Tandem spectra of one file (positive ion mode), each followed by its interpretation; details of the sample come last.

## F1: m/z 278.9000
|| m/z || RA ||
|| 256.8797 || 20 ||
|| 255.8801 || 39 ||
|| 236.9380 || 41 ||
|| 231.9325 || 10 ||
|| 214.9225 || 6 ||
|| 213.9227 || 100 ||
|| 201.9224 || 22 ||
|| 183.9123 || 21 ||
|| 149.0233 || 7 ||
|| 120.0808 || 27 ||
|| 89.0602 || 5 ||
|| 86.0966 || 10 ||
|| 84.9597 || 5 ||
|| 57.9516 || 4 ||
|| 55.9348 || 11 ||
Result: Reads as inorganic or metal-containing ion. It comes off at 0.2 min.

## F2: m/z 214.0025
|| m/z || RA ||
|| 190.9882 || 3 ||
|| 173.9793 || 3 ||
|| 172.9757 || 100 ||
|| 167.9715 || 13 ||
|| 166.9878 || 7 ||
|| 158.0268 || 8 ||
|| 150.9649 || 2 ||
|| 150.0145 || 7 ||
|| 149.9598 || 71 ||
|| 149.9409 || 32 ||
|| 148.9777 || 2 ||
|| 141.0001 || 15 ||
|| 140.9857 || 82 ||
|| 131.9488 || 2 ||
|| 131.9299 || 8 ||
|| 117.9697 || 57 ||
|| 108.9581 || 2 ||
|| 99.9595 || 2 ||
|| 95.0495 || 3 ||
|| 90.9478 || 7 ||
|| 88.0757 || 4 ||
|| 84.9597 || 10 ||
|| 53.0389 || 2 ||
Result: Reads as inorganic or metal-containing ion. It comes off at 0.3 min.

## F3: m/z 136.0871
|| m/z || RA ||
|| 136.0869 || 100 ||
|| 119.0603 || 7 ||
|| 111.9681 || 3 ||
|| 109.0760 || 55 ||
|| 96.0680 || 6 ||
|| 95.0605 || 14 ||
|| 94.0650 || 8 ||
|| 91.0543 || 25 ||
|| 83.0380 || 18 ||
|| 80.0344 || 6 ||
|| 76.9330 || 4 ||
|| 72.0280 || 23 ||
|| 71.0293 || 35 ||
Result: Ion formula C7H10N3+; adduct and structure open. It comes off at 0.3 min.

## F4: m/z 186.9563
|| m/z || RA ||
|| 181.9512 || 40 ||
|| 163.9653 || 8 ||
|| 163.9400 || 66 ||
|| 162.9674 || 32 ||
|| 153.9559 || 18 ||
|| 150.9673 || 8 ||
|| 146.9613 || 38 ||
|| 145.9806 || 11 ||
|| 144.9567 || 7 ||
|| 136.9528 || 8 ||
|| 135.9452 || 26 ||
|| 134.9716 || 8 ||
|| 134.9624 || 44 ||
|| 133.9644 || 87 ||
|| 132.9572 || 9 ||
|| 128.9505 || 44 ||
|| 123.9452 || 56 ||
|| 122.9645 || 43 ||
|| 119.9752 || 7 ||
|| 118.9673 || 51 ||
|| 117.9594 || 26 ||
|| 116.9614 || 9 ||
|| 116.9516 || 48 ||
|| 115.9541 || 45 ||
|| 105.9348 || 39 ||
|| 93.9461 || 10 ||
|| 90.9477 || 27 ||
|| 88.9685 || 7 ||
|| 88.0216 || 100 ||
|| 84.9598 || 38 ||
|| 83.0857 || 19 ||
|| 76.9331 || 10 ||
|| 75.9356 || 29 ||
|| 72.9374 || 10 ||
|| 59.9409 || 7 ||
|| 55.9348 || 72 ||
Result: Reads as inorganic or metal-containing ion. It comes off at 0.3 min.

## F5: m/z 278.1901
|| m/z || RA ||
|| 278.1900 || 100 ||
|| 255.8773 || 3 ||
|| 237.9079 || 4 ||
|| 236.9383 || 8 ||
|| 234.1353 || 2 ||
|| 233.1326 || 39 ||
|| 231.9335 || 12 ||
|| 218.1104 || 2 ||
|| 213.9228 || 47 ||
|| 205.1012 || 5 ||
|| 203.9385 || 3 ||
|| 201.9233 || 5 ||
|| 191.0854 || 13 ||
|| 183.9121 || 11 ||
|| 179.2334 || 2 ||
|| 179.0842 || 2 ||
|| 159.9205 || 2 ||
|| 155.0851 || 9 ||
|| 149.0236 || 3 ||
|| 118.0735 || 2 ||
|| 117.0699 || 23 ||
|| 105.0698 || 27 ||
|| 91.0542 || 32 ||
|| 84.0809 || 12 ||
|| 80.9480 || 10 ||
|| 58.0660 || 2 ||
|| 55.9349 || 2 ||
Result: Ion formula C20H24N+; adduct and structure open. It comes off at 0.4 min.
Assigned peaks: 58.0660 C3H8N+; 84.0809 C5H10N+ loss of C15H14; 91.0542 C7H7+ loss of C13H17N; 105.0698 C8H9+ loss of C12H15N; 117.0699 C9H9+ loss of C11H15N; 155.0851 C12H11+ loss of C8H13N; 191.0854 C15H11+ loss of C5H13N; 205.1012 C16H13+ loss of C4H11N; 233.1326 C18H17+ loss of C2H7N; 278.1900 precursor

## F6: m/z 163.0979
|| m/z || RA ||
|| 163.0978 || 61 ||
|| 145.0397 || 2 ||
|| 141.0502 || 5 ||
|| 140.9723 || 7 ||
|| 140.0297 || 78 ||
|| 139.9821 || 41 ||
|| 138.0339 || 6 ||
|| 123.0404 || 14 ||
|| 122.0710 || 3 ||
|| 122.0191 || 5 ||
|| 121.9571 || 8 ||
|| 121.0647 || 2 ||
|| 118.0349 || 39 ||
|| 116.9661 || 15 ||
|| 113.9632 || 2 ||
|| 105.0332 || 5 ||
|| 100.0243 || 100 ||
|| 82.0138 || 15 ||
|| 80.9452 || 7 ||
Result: Ion formula probably C8H11N4+. This spectrum alone may not be enough to confirm it. Much of the strong signal is not assigned to this ion. It comes off at 0.5 min.

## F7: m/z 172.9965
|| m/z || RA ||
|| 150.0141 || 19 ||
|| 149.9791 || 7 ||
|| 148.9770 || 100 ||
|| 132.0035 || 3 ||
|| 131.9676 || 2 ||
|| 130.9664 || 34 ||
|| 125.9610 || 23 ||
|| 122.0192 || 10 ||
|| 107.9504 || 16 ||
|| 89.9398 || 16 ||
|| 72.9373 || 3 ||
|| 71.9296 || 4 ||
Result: Reads as inorganic or metal-containing ion. It comes off at 0.5 min.

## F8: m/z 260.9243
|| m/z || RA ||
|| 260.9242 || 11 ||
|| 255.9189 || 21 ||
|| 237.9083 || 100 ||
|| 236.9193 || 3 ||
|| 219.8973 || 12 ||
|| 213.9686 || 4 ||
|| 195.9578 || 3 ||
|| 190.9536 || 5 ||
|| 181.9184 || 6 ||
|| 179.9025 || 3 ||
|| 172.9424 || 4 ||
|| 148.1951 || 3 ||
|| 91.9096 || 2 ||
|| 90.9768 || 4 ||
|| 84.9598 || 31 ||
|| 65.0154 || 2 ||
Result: Reads as inorganic or metal-containing ion. It comes off at 0.6 min.

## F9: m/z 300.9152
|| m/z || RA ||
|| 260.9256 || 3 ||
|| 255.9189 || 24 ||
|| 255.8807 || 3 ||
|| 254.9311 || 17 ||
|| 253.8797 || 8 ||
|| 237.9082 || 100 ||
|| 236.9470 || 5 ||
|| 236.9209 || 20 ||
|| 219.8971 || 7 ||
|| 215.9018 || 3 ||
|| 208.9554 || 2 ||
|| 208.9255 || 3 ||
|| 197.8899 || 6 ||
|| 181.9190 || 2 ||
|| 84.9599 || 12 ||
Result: Reads as inorganic or metal-containing ion. It comes off at 0.6 min.

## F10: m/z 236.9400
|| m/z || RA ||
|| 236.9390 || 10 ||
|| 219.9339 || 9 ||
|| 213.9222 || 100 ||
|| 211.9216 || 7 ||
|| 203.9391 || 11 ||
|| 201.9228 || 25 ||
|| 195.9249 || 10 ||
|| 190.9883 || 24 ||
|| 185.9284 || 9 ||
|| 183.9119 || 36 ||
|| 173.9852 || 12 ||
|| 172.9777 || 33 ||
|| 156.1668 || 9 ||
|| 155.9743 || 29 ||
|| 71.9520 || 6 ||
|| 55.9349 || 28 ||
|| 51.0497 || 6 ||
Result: Reads as inorganic or metal-containing ion. It comes off at 0.8 min.

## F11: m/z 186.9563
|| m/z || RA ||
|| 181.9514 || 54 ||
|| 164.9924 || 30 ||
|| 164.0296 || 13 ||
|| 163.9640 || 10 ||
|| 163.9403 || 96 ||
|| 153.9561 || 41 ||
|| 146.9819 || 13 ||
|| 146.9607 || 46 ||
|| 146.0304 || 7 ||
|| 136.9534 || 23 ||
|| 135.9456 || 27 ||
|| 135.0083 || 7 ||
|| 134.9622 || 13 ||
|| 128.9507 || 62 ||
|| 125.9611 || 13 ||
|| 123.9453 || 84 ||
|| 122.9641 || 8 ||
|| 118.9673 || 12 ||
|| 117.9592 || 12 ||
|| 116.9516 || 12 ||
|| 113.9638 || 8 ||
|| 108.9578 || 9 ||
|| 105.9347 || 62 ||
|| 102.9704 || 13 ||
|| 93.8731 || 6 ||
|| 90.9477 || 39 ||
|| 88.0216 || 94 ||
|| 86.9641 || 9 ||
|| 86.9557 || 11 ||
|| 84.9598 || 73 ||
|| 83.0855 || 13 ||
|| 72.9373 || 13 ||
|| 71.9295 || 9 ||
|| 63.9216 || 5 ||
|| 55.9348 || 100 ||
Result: Reads as inorganic or metal-containing ion. It comes off at 1.0 min.

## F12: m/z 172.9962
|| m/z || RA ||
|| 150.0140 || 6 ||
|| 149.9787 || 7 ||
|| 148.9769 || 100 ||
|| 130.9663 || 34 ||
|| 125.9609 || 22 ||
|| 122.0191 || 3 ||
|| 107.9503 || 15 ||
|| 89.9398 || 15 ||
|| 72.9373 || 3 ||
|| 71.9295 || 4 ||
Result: Reads as inorganic or metal-containing ion. It comes off at 1.1 min.

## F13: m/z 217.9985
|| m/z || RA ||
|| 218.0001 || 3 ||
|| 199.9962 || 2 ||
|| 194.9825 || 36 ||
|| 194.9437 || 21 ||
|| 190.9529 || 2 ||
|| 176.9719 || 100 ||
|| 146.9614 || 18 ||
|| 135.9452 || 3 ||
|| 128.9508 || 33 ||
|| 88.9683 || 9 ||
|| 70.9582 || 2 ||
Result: Reads as inorganic or metal-containing ion. It comes off at 1.1 min.

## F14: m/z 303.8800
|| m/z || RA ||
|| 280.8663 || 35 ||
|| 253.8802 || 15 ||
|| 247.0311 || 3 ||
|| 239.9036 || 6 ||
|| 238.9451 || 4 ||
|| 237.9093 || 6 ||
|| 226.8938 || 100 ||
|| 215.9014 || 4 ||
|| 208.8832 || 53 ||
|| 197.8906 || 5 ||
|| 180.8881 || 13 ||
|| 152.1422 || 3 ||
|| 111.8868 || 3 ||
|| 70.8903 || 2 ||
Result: Reads as inorganic or metal-containing ion. It comes off at 1.1 min.

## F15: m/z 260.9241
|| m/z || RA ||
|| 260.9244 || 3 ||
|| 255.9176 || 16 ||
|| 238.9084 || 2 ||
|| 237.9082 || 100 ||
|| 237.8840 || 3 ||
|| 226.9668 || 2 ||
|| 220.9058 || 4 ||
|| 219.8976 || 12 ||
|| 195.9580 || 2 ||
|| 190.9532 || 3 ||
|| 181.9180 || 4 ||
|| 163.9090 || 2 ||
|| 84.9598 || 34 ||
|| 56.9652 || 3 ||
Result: Reads as inorganic or metal-containing ion. It comes off at 1.1 min.

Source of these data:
Instrument: Q Exactive
Method: C18 RP-UHPLC positive, Q Exactive
Run type: blank
Study: cheese cultures - Jan 2018
Keywords: cheese, bacteria, fungi, untargeted
Repository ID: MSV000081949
